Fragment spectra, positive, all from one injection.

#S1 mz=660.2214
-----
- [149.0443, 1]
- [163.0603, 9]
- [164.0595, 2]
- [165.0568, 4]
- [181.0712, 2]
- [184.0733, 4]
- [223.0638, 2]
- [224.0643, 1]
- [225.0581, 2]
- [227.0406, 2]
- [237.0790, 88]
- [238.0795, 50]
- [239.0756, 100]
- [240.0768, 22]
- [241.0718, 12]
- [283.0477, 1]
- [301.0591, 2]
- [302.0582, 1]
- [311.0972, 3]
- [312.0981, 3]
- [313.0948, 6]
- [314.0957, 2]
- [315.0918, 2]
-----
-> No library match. Formula candidates: C31H38N3O11S+, score 0.13. It comes off at 3079 s.

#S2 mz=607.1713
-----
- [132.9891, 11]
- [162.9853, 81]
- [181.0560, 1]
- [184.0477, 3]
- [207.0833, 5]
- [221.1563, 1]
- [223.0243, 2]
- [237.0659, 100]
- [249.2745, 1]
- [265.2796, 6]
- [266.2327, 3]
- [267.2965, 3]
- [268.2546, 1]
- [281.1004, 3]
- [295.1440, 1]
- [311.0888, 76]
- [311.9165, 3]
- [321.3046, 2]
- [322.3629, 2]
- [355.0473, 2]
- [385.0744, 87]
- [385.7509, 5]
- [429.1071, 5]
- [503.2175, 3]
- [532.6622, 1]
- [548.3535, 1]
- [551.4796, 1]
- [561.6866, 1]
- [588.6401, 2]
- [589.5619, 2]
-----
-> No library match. Formula: undetermined. It comes off at 3080 s.

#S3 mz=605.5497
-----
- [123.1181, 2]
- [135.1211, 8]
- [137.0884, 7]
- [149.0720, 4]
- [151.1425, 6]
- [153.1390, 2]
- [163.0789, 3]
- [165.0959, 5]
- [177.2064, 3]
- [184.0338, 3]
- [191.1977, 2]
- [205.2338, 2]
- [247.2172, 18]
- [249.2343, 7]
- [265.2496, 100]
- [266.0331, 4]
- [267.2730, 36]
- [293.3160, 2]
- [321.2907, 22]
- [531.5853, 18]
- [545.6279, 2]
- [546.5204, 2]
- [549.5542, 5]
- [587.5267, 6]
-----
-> Tentative composition C39H73O4+. It comes off at 3090 s.

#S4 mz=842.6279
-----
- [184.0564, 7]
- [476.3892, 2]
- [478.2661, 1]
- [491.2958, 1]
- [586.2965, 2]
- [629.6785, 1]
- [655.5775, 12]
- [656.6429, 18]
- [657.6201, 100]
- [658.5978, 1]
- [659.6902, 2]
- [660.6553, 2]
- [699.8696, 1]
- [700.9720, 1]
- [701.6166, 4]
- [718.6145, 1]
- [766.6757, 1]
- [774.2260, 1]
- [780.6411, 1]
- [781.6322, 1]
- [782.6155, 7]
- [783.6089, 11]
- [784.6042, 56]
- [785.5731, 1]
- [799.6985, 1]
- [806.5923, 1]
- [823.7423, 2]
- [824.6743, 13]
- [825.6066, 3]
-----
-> Tentatively the lipid PS 41:1 (C47H90NO10P, [M+H-H2O]+). This scan alone may not settle the call. (p = 0.58). It comes off at 3102 s.
Peak formulas, by exact mass: 657.6201 C44H81O3+ loss of C3H8NO6P; 655.5775 C40H80O4P+ loss of C7H9NO5

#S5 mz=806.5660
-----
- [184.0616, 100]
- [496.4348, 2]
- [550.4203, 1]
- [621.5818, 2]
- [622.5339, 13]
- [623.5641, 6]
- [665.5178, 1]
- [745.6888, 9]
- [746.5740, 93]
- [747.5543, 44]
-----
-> Tentative composition C46H81NO8P+. It comes off at 3105 s.

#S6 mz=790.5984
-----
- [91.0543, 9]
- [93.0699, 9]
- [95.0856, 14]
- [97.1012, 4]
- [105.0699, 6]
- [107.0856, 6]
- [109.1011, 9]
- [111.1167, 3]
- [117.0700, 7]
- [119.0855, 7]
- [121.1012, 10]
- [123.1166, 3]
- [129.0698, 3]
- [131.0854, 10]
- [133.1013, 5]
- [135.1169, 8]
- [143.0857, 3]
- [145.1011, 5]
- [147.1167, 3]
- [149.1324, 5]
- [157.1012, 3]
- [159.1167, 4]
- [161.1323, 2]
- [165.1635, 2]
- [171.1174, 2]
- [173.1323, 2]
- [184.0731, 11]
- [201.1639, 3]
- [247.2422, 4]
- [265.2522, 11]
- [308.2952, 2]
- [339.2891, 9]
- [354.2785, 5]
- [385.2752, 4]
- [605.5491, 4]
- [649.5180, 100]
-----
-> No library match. Formula: undetermined. Small ions: 135.1169 C10H15+, 131.0854 C10H11+, 121.1012 C9H13+, 119.0855 C9H11+, 117.0700 C9H9+, 109.1011 C8H13+, 107.0856 C8H11+, 105.0699 C8H9+, 95.0856 C7H11+, 93.0699 C7H9+, 91.0543 C7H7+. It comes off at 3105 s.

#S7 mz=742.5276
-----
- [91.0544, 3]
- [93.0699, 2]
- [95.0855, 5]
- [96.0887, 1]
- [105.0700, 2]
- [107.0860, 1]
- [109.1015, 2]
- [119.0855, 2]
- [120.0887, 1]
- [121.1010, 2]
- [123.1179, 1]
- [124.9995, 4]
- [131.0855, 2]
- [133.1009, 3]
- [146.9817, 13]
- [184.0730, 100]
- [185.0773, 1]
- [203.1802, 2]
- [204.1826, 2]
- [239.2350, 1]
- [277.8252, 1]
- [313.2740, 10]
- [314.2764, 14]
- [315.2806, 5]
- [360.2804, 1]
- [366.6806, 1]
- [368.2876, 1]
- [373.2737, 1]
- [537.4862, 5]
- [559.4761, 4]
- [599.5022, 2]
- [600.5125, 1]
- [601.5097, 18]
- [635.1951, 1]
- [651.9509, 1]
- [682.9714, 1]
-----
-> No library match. Formula: undetermined. Mass differences fit C2H8NO4P to 601.5097. Small ions: 95.0855 C7H11+. It comes off at 3121 s.

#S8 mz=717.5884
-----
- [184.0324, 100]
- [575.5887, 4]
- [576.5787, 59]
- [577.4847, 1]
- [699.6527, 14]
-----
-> Tentative composition C40H82N2O6P+. This scan alone may not settle the call. It comes off at 3122 s.

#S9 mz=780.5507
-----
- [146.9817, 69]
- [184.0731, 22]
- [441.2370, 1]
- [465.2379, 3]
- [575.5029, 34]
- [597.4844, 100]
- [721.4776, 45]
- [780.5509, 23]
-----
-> Likely formula C42H80NO8P ([M+Na]+, ion C42H80NNaO8P+). (p = 0.83). It comes off at 3122 s.
Peak formulas, by exact mass: 780.5509 C42H80NNaO8P+ (precursor); 721.4776 C39H71NaO8P+ loss of C3H9N; 146.9817 C2H5NaO4P+

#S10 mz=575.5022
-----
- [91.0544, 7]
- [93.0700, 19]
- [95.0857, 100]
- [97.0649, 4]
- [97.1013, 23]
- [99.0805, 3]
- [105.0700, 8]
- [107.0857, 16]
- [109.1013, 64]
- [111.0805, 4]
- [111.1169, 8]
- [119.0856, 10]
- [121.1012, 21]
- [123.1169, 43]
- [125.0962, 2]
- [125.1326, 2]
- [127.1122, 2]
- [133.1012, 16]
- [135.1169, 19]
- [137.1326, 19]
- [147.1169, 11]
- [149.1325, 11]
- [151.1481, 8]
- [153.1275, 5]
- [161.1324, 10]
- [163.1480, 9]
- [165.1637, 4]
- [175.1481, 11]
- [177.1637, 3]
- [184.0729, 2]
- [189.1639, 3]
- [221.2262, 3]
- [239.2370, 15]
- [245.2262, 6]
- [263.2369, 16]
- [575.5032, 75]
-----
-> Tentative composition C37H67O4+. (p = 0.56). It comes off at 3147 s.
Peak formulas, by exact mass: 575.5032 C37H67O4+ (precursor); 263.2369 C18H31O+; 245.2262 C18H29+; 239.2370 C16H31O+; 175.1481 C13H19+; 163.1480 C12H19+; 161.1324 C12H17+; 153.1275 C10H17O+; 151.1481 C11H19+; 149.1325 C11H17+; 147.1169 C11H15+; 137.1326 C10H17+; 135.1169 C10H15+; 133.1012 C10H13+; 123.1169 C9H15+; 121.1012 C9H13+; 119.0856 C9H11+; 111.1169 C8H15+; 109.1013 C8H13+; 107.0857 C8H11+; 105.0700 C8H9+; 97.1013 C7H13+; 95.0857 C7H11+; 93.0700 C7H9+; 91.0544 C7H7+

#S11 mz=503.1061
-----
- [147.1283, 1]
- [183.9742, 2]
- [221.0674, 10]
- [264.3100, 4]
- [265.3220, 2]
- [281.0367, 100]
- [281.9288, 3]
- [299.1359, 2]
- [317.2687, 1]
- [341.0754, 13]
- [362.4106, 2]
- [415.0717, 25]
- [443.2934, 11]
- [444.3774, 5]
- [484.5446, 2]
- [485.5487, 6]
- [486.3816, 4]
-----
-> Likely siloxane background ion. This scan alone may not settle the call. (p = 0.93). It comes off at 3149 s.

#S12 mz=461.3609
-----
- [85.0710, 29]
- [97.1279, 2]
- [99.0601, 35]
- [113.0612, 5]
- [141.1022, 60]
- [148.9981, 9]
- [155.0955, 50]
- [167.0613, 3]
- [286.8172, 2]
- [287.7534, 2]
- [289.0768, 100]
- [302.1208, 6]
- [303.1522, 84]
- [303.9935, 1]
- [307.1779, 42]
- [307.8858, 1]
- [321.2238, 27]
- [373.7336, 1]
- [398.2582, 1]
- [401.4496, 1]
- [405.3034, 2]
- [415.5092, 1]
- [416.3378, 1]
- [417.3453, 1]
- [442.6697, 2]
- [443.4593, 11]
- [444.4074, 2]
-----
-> Tentative composition C29H49O4+. This scan alone may not settle the call. Some main peaks are unassigned, so the spectrum may be mixed. It comes off at 3150 s.

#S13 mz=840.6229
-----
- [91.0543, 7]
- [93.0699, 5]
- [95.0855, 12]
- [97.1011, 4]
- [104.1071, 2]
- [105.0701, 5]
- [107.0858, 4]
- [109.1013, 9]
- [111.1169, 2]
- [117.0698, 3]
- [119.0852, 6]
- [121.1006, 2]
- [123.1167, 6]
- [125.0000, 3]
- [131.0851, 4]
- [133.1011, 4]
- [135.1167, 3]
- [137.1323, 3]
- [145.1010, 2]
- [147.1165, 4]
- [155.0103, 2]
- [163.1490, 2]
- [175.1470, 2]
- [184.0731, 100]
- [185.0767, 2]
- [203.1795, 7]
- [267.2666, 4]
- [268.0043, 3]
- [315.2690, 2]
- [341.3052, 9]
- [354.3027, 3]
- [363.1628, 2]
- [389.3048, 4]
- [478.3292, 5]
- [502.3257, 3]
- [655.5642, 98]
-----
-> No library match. Formula: undetermined. Small ions: 123.1167 C9H15+, 119.0852 C9H11+, 109.1013 C8H13+, 105.0701 C8H9+, 95.0855 C7H11+, 93.0699 C7H9+, 91.0543 C7H7+. It comes off at 3153 s.

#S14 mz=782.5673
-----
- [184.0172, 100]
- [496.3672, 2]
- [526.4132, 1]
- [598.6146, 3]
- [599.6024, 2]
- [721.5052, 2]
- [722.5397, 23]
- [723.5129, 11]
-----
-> Tentative composition C44H81NO8P+. This scan alone may not settle the call. It comes off at 3158 s.

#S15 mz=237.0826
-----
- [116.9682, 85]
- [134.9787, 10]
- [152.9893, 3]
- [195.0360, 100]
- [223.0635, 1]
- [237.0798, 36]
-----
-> Reads as calcium adduct ion (CaC8H21O3S+). (p = 0.93). It comes off at 3163 s.

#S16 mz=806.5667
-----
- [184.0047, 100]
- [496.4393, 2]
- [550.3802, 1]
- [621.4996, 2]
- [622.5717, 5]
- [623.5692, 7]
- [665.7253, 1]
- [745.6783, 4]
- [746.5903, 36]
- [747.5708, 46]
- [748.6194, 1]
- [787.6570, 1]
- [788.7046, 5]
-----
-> Tentative composition C46H81NO8P+. This scan alone may not settle the call. It comes off at 3165 s.

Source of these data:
Organism: Mus musculus
MS platform: LTQ Orbitrap Velos Pro
Material: lung
Time: 4 days
Method: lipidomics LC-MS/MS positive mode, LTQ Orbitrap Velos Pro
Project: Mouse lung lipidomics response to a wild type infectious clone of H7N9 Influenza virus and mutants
